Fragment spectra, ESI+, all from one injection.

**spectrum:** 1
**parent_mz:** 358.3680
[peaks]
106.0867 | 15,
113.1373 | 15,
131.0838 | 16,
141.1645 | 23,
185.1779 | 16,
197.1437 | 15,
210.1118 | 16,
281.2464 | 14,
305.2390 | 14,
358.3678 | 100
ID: Tentative composition C22H48NO2+. Some main peaks are unassigned, so the spectrum may be mixed. RT 6.7 min.

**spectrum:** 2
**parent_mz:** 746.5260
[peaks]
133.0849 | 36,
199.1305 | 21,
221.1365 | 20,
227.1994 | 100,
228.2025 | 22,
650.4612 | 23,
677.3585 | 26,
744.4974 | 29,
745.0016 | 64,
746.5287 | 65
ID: Tentative composition C36H76NO14+. The call may need more than this one scan. RT 6.5 min.

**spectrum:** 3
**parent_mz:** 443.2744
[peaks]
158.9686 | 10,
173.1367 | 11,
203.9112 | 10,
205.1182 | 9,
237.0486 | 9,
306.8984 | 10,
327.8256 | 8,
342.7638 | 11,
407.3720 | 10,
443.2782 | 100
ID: Tentative composition C25H40NaO5+. Another ion of the same compound would help confirm this. RT 8.6 min.

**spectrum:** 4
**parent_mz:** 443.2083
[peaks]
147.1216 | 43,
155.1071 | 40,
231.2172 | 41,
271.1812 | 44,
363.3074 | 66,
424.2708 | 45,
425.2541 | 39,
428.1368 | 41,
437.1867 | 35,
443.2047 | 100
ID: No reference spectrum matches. No formula scored well. RT 5.9 min.

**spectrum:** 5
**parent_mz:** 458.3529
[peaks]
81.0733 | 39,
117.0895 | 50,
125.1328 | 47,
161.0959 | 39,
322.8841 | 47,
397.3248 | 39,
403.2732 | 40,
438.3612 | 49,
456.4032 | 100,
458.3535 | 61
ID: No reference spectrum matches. No formula scored well. Small ions: 125.1328 C9H17+. RT 7.7 min.

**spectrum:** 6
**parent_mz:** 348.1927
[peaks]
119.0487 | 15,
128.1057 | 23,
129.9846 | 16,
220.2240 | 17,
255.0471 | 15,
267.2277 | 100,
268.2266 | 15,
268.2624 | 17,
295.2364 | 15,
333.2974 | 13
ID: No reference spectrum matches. No formula scored well. Neutral losses: HPO3 to 268.2266. RT 5.9 min.

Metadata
Organism: Homo sapiens
Instrument: maXis
Sample: method: C18 positive ESI, maXis Q-TOF; clinical group: healthy; material: skin swab, Face; treatment: personal products before study; time: week 0.5
Data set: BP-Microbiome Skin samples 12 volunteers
